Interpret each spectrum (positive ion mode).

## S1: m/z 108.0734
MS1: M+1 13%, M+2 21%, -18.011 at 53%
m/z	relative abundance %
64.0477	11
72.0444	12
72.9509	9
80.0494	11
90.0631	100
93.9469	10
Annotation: Ion formula C4H11O3+; adduct and structure open. What was isolated is the M+1 isotope of that ion. Elutes at 2666 s.

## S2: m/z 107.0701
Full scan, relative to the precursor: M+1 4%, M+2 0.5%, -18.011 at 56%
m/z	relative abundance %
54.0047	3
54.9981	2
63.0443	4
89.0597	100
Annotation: C4H11O3+; most likely C4H10O3 as [M+H]+. No structure assigned. Estimated probability 0.77. Elutes at 2670 s.
Structure candidates for C4H10O3 [M+H]+, most likely first: Diethylene glycol, OCCOCCO 0.35 | 1,2,4-Butanetriol, OCCC(O)CO 0.22 | 3-methoxypropane-1,2-diol, COCC(O)CO 0.12 | 1-Deoxy-threitol, CC(O)C(O)CO 0.07 | none of these 0.24
Peaks: 63.0443: C2H7O2+ | 89.0597: C4H9O2+

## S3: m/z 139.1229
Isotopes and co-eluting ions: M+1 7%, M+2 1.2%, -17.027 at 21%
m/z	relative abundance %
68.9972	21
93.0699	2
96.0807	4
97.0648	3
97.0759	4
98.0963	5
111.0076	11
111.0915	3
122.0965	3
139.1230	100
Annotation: Best ion formula, uncertain: C8H15N2+. Elutes at 2671 s.

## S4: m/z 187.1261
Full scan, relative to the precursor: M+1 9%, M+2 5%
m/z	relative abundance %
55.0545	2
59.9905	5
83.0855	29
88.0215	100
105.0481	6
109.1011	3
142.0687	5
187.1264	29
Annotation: [M+H]+ of C9H18N2S, probably 3-cyclohexyl-1,1-dimethylthiourea, CN(C)C(=S)NC1CCCCC1. Estimated probability 0.74. Elutes at 2671 s.
Structure candidates for C9H18N2S [M+H]+, most likely first: 3-cyclohexyl-1,1-dimethylthiourea, CN(C)C(=S)NC1CCCCC1 0.74 | none of these 0.26
Peaks: 59.9905: CH2NS+ | 83.0855: C6H11+ from *C1CCCCC1 | 88.0215: C3H6NS+ | 105.0481: C3H9N2S+ | 142.0687: C7H12NS+ | 187.1264: C9H19N2S+ precursor

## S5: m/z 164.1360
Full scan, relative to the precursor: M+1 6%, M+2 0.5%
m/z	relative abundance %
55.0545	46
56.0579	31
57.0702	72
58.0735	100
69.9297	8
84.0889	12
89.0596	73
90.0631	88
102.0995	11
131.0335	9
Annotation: No confident formula. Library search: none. Elutes at 2672 s.

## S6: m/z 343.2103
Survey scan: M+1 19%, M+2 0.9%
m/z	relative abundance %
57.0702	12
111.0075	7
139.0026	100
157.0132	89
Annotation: Tentatively tributyl (Z)-prop-1-ene-1,2,3-tricarboxylate, CCCCOC(=O)C=C(CC(=O)OCCCC)C(=O)OCCCC or a related isomer (C18H30O6, [M+H]+). Estimated probability 0.53. Elutes at 2673 s.
Peaks: 57.0702: C4H9+ | 111.0075: C5H3O3+ | 157.0132: C6H5O5+

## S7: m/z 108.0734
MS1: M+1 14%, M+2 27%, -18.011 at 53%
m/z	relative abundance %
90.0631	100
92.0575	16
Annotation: Best ion formula, uncertain: C4H11O3+. What was isolated is the M+1 isotope of that ion. Elutes at 2673 s.

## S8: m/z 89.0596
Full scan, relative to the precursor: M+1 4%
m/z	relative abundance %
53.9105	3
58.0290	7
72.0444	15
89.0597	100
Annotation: Best ion formula, uncertain: C4H9O2+. Elutes at 2675 s.

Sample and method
Organism or sample type: Mus musculus
MS platform: Thermo Exactive Plus Orbitrap
Method: HILIC, positive mode
Treatment: LPS
Material: bone marrow-derived macrophages
Time: 9 h
Genotype: wild type
Run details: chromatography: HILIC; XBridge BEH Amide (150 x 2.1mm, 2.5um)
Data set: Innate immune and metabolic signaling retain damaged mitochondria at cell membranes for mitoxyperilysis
